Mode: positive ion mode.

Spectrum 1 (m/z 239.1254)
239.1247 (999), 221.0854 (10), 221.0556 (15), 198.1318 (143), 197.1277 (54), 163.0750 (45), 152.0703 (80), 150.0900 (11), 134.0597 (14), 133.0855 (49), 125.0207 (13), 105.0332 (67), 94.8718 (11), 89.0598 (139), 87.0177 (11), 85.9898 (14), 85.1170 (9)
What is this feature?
Ion formula probably C11H20NaO4+. Another ion of the same compound would help confirm this. Retention time: 90 s.

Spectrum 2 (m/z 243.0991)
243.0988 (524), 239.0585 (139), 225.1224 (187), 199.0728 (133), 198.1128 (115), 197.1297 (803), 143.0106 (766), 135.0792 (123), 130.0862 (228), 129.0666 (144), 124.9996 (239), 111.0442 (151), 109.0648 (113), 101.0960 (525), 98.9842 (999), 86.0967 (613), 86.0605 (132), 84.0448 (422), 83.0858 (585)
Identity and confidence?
By mass alone: 86.0967 C5H12N+, 86.0605 C4H8NO+, 84.0448 C4H6NO+, 83.0858 C6H11+. Possible markers: 86.0967 (leucine or isoleucine immonium), 84.0448 (glutamate or glutamine fragment). No formula scored well. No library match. Retention time: 91 s.

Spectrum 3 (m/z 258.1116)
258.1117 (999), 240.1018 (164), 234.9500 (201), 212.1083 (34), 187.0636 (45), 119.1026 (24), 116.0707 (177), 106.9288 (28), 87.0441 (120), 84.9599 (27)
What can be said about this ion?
Mass differences fit H2O to 240.1018. By mass alone: 116.0707 C5H10NO2+, 87.0441 C4H7O2+. No formula scored well. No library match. Retention time: 92 s.

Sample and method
Source: Amycolatopsis
Mass spectrometer: Q-Exactive
Preparation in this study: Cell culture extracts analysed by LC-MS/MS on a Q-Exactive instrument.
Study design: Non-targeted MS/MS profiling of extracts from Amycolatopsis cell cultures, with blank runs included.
Method: Q-Exactive LC-MS/MS
Material: cell culture extract
Data set: Amycolatopsis Extracts
